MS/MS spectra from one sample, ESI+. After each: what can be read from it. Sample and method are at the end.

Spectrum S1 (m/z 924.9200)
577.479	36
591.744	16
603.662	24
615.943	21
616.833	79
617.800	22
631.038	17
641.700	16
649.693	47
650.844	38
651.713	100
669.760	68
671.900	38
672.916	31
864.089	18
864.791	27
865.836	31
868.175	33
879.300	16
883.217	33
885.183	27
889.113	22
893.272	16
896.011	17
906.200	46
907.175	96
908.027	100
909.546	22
Ion formula probably C59H120NO5+. The selected precursor is its M+2 isotope peak. It comes off at 74.8 min.

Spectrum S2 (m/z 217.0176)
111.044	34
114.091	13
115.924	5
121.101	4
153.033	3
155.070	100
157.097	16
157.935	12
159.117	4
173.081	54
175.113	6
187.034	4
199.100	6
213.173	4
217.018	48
By mass alone: 111.044 C6H7O2+. It comes off at 75.6 min.

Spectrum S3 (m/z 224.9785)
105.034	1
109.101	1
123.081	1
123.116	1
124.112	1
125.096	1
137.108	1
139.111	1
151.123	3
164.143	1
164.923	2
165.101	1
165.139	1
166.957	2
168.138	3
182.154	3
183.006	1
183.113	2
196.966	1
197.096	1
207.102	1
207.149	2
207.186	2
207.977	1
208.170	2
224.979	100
No annotation. It comes off at 79.2 min.

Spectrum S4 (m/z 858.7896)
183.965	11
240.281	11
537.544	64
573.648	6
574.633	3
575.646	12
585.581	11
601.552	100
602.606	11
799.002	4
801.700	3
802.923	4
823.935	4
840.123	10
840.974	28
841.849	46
Ion formula probably C55H104NO5+. It comes off at 71.7 min.

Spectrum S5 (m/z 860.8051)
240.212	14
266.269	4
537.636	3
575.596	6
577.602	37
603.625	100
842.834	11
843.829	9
Ion formula probably C55H106NO5+. Another ion of the same compound would help confirm this. It comes off at 72.1 min.

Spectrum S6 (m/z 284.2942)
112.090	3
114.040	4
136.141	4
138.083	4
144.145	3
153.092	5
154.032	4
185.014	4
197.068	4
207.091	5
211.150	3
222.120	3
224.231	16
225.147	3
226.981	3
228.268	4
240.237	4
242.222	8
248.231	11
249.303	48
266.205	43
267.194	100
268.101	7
Ion formula probably C18H38NO+. Much of the strong signal is not assigned to this ion. It comes off at 76.3 min.

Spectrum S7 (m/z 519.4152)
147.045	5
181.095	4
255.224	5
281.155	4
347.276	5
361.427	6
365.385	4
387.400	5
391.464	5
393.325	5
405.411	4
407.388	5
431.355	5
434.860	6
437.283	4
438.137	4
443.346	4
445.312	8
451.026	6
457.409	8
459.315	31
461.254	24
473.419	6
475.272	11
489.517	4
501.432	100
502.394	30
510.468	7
Ion formula probably C31H55N2O4+. Much of the strong signal is not assigned to this ion. It comes off at 79.4 min.

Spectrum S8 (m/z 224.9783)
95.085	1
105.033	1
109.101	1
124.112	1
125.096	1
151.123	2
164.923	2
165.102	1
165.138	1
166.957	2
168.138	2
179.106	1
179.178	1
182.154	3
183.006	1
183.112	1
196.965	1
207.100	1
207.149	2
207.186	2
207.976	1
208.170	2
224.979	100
No confident match or formula. It comes off at 80.4 min.

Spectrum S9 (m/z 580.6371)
282.315	3
296.331	4	C20H42N+
300.326	100	C19H42NO+
324.362	4	C22H46N+
562.628	4	C39H80N+ (H2O lost)
580.638	78	precursor
Ion C39H82NO+, likely [M+H]+ of C39H81NO; structure open. Likely class: Organonitrogen compounds. Estimated probability 0.73. It comes off at 73.1 min.

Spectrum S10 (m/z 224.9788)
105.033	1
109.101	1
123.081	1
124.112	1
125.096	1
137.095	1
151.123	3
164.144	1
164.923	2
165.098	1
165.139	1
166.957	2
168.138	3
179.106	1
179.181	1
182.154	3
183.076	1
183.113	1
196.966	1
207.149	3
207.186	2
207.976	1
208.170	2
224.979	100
No confident match or formula. It comes off at 78.1 min.

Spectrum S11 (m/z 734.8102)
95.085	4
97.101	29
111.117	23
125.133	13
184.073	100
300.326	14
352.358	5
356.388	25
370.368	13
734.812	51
By mass alone: 125.133 C9H17+, 111.117 C8H15+, 97.101 C7H13+. It comes off at 72.0 min.

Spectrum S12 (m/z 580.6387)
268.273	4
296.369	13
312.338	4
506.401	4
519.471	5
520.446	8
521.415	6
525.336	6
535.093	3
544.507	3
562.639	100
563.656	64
Ion formula probably C39H82NO+. This scan alone may not settle the call. It comes off at 78.5 min.

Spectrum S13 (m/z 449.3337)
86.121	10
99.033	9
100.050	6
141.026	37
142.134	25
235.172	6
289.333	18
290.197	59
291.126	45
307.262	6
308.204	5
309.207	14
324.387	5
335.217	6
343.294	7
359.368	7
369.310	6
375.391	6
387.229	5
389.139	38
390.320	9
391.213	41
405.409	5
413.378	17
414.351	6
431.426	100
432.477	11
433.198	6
By mass alone: 142.134 C7H16N3+, 100.050 C3H6N3O+. It comes off at 80.7 min.

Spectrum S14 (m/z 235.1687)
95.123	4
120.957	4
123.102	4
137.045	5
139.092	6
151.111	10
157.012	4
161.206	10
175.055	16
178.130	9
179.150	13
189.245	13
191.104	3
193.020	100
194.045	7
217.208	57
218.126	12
Ion formula probably C15H23O2+. This scan alone may not settle the call. Much of the strong signal is not assigned to this ion. It comes off at 80.4 min.

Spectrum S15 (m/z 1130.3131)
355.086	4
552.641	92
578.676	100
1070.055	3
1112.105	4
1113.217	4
Likely siloxane background ion. This scan alone may not settle the call. Estimated probability 0.93. It comes off at 69.1 min.

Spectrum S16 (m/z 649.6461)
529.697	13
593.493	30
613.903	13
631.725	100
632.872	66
Likely inorganic or metal-containing ion. Estimated probability 0.65. It comes off at 74.3 min.

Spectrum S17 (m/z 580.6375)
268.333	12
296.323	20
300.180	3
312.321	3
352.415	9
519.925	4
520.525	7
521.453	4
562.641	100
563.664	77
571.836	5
Likely inorganic or metal-containing ion. Estimated probability 0.65. It comes off at 76.3 min.

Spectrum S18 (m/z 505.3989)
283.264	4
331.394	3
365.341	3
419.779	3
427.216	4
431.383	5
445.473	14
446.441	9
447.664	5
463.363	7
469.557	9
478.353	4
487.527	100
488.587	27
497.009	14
Ion formula probably C30H53N2O4+. This scan alone may not settle the call. Much of the strong signal is not assigned to this ion. It comes off at 75.8 min.

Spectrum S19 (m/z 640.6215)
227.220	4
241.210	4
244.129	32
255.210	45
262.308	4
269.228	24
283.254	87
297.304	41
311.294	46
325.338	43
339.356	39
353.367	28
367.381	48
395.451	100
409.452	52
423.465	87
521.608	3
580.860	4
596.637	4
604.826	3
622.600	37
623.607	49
Ion formula probably C40H82NO4+. This scan alone may not settle the call. It comes off at 69.0 min.

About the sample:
Sample origin: Homo sapiens
Mass spectrometer: LTQ Orbitrap Velos
Study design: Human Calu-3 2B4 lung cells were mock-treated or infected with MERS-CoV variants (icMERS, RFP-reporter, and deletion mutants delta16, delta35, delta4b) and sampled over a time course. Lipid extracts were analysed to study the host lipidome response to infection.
Sample: material: Calu-3 2B4 cells; method: lipidomics, positive mode; time: 18 hours; treatment: MERS-CoV delta4b mutant infection
Project: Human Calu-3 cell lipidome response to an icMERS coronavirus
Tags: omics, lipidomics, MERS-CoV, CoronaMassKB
